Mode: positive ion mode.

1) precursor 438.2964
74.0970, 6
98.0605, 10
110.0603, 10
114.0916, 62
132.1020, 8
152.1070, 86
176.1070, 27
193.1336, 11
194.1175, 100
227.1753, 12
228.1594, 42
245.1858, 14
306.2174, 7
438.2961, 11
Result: C23H40N3O5+; most likely C23H39N3O5 as [M+H]+. No structure assigned. Confidence 0.86. Observed at 294 s.
Peak formulas, by exact mass: 74.0970 C4H12N+; 98.0605 C5H8NO+; 110.0603 C6H8NO+; 114.0916 C6H12NO+; 132.1020 C6H14NO2+; 152.1070 C9H14NO+; 176.1070 C11H14NO+; 193.1336 C11H17N2O+; 194.1175 C11H16NO2+; 227.1753 C12H23N2O2+; 228.1594 C12H22NO3+; 245.1858 C12H25N2O3+; 438.2961 C23H40N3O5+ (precursor)

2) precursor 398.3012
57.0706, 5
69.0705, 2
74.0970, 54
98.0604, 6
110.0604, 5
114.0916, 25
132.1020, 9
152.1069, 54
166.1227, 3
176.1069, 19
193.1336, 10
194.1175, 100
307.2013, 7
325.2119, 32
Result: Best ion formula, uncertain: C21H40N3O4+. Confidence 0.55. Observed at 295 s.
Peak formulas, by exact mass: 57.0706 C4H9+; 74.0970 C4H12N+; 98.0604 C5H8NO+; 110.0604 C6H8NO+; 114.0916 C6H12NO+; 132.1020 C6H14NO2+; 152.1069 C9H14NO+; 176.1069 C11H14NO+; 193.1336 C11H17N2O+; 194.1175 C11H16NO2+

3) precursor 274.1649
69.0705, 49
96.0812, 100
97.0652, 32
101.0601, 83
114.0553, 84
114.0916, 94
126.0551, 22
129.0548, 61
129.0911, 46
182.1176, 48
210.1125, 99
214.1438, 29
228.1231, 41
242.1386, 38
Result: Tentatively 6-[(6-methoxy-6-oxohexyl)amino]-6-oxohexanoic acid, COC(=O)CCCCCNC(=O)CCCCC(=O)O or a related isomer (C13H23NO5, [M+H]+). Confidence 0.52. Observed at 292 s.
Peak formulas, by exact mass: 69.0705 C5H9+; 96.0812 C6H10N+; 97.0652 C6H9O+; 101.0601 C5H9O2+; 114.0553 C5H8NO2+; 114.0916 C6H12NO+; 126.0551 C6H8NO2+; 129.0548 C6H9O3+; 129.0911 C7H13O2+; 182.1176 C10H16NO2+; 210.1125 C11H16NO3+; 214.1438 C11H20NO3+; 228.1231 C11H18NO4+; 242.1386 C12H20NO4+
Structure candidates for C13H23NO5 [M+H]+, most likely first: COC(=O)CCCCCNC(=O)CCCC(=O)OC (in silico): 0.11; 6-[(6-methoxy-6-oxohexyl)amino]-6-oxohexanoic acid, COC(=O)CCCCCNC(=O)CCCCC(=O)O: 0.04; something else: 0.85

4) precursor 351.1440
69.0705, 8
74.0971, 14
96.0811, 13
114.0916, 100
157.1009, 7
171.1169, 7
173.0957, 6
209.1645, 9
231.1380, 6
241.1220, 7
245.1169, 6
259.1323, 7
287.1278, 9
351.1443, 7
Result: The ion is C18H23O7+. This scan alone may not settle the call. Much of the strong signal is not assigned to this ion. Observed at 292 s.

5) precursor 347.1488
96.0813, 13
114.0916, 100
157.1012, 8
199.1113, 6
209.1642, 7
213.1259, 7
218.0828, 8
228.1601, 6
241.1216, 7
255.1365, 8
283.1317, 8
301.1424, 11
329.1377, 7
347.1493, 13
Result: The ion is C19H23O6+. This scan alone may not settle the call. Much of the strong signal is not assigned to this ion. Observed at 285 s.

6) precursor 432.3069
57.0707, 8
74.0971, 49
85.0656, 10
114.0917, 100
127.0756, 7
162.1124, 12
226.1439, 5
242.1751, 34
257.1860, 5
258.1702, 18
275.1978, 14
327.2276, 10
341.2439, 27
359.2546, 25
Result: Best ion formula, uncertain: C21H42N3O6+. This scan alone may not settle the call. Confidence 0.75. Observed at 287 s.
Peak formulas, by exact mass: 57.0707 C4H9+; 74.0971 C4H12N+; 85.0656 C5H9O+; 114.0917 C6H12NO+; 127.0756 C7H11O2+; 162.1124 C7H16NO3+; 226.1439 C12H20NO3+; 242.1751 C13H24NO3+; 257.1860 C13H25N2O3+; 258.1702 C13H24NO4+; 275.1978 C13H27N2O4+; 341.2439 C18H33N2O4+; 359.2546 C18H35N2O5+

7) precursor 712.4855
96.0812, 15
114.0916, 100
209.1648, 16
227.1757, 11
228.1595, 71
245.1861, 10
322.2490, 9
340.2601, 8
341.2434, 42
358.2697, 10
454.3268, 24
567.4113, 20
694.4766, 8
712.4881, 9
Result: [M+H]+ of C36H65N5O9, probably O=C(O)CCCCCNC(=O)CCCCCNC(=O)CCCCCNC(=O)CCCCCNC(=O)CCCCCNC(=O)CCCCC(=O)O. Confidence 0.71. Observed at 296 s.
Peak formulas, by exact mass: 96.0812 C6H10N+; 114.0916 C6H12NO+; 209.1648 C12H21N2O+; 227.1757 C12H23N2O2+; 228.1595 C12H22NO3+ (*CCCCCC(=O)NCCCCCC(=O)O); 245.1861 C12H25N2O3+ (*NCCCCCC(=O)NCCCCCC(=O)O); 322.2490 C18H32N3O2+; 340.2601 C18H34N3O3+; 341.2434 C16H31N5O3+•; 694.4766 C36H64N5O8+; 712.4881 C36H66N5O9+ (precursor)
Structure candidates for C36H65N5O9 [M+H]+, most likely first: O=C(O)CCCCCNC(=O)CCCCCNC(=O)CCCCCNC(=O)CCCCCNC(=O)CCCCCNC(=O)CCCCC(=O)O: 0.71; something else: 0.29

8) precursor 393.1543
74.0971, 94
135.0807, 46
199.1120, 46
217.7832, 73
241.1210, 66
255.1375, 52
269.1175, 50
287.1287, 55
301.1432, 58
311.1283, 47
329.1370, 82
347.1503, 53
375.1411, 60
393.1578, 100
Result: C20H25O8+; most likely C20H24O8 as [M+H]+. No structure assigned. Confidence 0.89. Observed at 287 s.
Peak formulas, by exact mass: 135.0807 C9H11O+; 199.1120 C14H15O+; 269.1175 C17H17O3+; 287.1287 C17H19O4+; 311.1283 C19H19O4+; 347.1503 C19H23O6+; 393.1578 C20H25O8+ (precursor)

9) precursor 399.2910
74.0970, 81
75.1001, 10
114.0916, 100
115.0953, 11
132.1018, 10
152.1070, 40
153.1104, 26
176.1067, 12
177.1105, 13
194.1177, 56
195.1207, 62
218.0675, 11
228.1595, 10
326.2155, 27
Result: By mass alone: 152.1070 C9H14NO+, 132.1018 C6H14NO2+, 114.0916 C6H12NO+, 74.0970 C4H12N+. Observed at 294 s.

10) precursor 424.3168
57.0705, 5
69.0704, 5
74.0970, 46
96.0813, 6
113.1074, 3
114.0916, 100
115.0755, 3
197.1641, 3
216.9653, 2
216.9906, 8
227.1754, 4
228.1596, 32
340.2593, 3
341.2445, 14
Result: Tentative formulas, best first: C23H42N3O4+ (70% of fragment height). Top candidate: [M+H]+ of C23H41N3O4. If C23H42N3O4+: main product ions: 341.2445 C18H33N2O4+, 228.1596 C12H22NO3+, 114.0916 C6H12NO+, 96.0813 C6H10N+, 74.0970 C4H12N+, 69.0704 C5H9+, 57.0705 C4H9+. Observed at 300 s.

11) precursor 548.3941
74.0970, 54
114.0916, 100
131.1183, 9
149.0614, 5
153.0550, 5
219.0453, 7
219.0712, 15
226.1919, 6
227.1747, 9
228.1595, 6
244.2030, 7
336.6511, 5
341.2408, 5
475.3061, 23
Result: By mass alone: 131.1183 C6H15N2O+, 114.0916 C6H12NO+, 74.0970 C4H12N+. Observed at 292 s.

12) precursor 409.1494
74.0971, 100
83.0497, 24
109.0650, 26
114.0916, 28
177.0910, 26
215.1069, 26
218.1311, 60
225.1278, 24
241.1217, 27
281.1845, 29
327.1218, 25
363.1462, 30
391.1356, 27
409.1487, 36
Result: Best ion formula, uncertain: C20H25O9+. Confidence 0.85. Observed at 289 s.
Peak formulas, by exact mass: 83.0497 C5H7O+; 109.0650 C7H9O+; 177.0910 C11H13O2+; 215.1069 C14H15O2+; 218.1311 C14H18O2+•; 225.1278 C16H17O+; 409.1487 C20H25O9+ (precursor)

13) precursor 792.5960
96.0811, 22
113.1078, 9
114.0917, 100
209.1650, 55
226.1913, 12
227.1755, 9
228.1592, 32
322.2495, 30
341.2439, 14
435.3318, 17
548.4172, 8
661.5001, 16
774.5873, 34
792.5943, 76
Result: Precursor loses H2O to 774.5873. By mass alone: 114.0917 C6H12NO+, 113.1078 C6H13N2+, 96.0811 C6H10N+. Observed at 299 s.

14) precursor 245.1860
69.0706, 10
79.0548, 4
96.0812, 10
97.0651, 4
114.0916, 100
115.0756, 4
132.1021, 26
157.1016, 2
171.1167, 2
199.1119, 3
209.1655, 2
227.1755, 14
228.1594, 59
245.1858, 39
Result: Tentatively N-(6-aminohexanoyl)-6-aminohexanoic acid, NCCCCCC(=O)NCCCCCC(=O)O or a related isomer (C12H24N2O3, [M+H]+). Class: Fatty Acyls. Confidence 0.53. Observed at 299 s.
Peak formulas, by exact mass: 69.0706 C5H9+; 79.0548 C6H7+; 96.0812 C6H10N+; 114.0916 C6H12NO+; 132.1021 C6H14NO2+; 227.1755 C12H23N2O2+; 228.1594 C12H22NO3+; 245.1858 C12H25N2O3+ (precursor)
Structure candidates for C12H24N2O3 [M+H]+, most likely first: N-(6-aminohexanoyl)-6-aminohexanoic acid, NCCCCCC(=O)NCCCCCC(=O)O: 0.43; something else: 0.57

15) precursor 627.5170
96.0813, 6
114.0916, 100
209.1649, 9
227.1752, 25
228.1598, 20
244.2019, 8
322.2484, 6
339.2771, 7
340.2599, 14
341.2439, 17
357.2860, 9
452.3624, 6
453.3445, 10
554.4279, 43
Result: By mass alone: 114.0916 C6H12NO+, 96.0813 C6H10N+. Observed at 300 s.

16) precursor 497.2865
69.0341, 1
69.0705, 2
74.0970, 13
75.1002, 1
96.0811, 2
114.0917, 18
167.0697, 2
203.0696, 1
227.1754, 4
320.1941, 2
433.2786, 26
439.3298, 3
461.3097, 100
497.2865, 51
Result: By mass alone: 114.0917 C6H12NO+, 74.0970 C4H12N+. Observed at 291 s.

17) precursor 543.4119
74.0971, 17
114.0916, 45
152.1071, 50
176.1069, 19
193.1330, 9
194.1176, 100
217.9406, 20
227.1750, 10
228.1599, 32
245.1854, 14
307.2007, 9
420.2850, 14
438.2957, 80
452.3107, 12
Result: By mass alone: 152.1071 C9H14NO+, 114.0916 C6H12NO+, 74.0971 C4H12N+. Observed at 296 s.

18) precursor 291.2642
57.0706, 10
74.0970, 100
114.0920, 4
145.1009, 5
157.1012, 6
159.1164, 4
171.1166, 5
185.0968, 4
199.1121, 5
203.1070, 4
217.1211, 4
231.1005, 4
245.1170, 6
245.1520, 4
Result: Tentative formulas, best first: C15H35N2O3+ (35% of fragment height). By mass alone: 74.0970 C4H12N+. Observed at 302 s.

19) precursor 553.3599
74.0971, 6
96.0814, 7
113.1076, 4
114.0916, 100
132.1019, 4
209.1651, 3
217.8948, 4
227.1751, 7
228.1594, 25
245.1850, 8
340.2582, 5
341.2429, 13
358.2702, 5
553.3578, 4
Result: By mass alone: 114.0916 C6H12NO+, 96.0814 C6H10N+, 74.0971 C4H12N+. Observed at 290 s.

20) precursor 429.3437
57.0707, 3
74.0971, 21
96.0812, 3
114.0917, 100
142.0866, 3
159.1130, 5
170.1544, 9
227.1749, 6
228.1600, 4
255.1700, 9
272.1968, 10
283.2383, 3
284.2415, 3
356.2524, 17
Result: Best ion formula, uncertain: C22H45N4O4+. This ion alone may not settle the call. Confidence 0.69. Observed at 301 s.
Peak formulas, by exact mass: 74.0971 C4H12N+; 114.0917 C6H12NO+; 159.1130 C7H15N2O2+; 170.1544 C10H20NO+; 272.1968 C13H26N3O3+

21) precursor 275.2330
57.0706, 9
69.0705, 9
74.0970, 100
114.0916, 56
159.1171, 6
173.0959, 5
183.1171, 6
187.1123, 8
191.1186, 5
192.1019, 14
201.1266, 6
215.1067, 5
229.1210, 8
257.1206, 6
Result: Tentative formulas, best first: C14H31N2O3+ (36% of fragment height). By mass alone: 114.0916 C6H12NO+, 74.0970 C4H12N+, 69.0705 C5H9+. Observed at 290 s.

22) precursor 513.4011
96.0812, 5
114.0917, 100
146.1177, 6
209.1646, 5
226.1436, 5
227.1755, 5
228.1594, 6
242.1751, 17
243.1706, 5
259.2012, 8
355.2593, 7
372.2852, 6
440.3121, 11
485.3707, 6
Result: Tentative formulas, best first: C27H53N4O5+ (79% of fragment height). By mass alone: 146.1177 C7H16NO2+, 114.0917 C6H12NO+. Observed at 301 s.

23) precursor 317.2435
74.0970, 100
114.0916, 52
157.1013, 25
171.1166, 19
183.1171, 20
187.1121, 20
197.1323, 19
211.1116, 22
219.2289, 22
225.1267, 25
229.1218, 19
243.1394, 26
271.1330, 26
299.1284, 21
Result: Tentative formulas, best first: C16H33N2O4+ (27% of fragment height). By mass alone: 114.0916 C6H12NO+, 74.0970 C4H12N+. Observed at 289 s.

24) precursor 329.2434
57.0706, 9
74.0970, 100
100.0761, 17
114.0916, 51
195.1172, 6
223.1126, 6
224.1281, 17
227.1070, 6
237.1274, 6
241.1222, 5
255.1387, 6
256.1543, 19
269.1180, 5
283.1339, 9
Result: Best ion formula, uncertain: C17H33N2O4+. This scan alone may not settle the call. Confidence 0.69. Observed at 287 s.
Peak formulas, by exact mass: 57.0706 C4H9+; 74.0970 C4H12N+; 100.0761 C5H10NO+; 114.0916 C6H12NO+; 256.1543 C13H22NO4+

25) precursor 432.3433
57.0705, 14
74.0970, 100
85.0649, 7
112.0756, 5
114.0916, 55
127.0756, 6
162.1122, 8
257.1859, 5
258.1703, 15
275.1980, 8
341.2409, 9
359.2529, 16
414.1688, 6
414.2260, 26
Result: Tentative formulas, best first: C22H46N3O5+ (64% of fragment height). If C22H46N3O5+: peaks explained: 275.1980 C13H27N2O4+, 258.1703 C13H24NO4+, 257.1859 C13H25N2O3+, 162.1122 C7H16NO3+, 127.0756 C7H11O2+, 114.0916 C6H12NO+, 112.0756 C6H10NO+, 85.0649 C5H9O+, 74.0970 C4H12N+, 57.0705 C4H9+. Observed at 289 s.

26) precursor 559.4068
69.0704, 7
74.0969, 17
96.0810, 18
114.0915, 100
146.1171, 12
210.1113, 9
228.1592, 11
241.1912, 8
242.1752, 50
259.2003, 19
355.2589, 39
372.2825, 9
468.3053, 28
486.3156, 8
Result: By mass alone: 114.0915 C6H12NO+, 96.0810 C6H10N+, 74.0969 C4H12N+, 69.0704 C5H9+. Observed at 294 s.

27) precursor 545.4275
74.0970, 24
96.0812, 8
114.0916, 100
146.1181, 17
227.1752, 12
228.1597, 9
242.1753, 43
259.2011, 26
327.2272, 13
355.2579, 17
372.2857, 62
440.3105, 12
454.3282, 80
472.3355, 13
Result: By mass alone: 146.1181 C7H16NO2+, 114.0916 C6H12NO+, 96.0812 C6H10N+, 74.0970 C4H12N+. Observed at 287 s.

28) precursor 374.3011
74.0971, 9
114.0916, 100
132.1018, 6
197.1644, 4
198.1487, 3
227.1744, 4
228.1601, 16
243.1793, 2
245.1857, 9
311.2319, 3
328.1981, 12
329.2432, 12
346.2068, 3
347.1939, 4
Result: Tentative formulas, best first: C19H40N3O4+ (45% of fragment height). Precursor loses C2H7N to 329.2432. By mass alone: 114.0916 C6H12NO+, 74.0971 C4H12N+. Observed at 298 s.

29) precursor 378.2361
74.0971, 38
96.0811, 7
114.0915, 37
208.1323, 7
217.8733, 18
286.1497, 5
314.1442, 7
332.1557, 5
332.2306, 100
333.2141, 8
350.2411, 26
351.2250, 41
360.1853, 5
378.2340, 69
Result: Precursor loses CO to 350.2411, CH2O2 to 332.2306. By mass alone: 114.0915 C6H12NO+, 96.0811 C6H10N+, 74.0971 C4H12N+. Observed at 301 s.

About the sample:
Source given for the study: environmental samples
MS platform: Q Exactive
Setting: CTD cast seawater
Method: LC-MS/MS positive mode, Q Exactive
Material: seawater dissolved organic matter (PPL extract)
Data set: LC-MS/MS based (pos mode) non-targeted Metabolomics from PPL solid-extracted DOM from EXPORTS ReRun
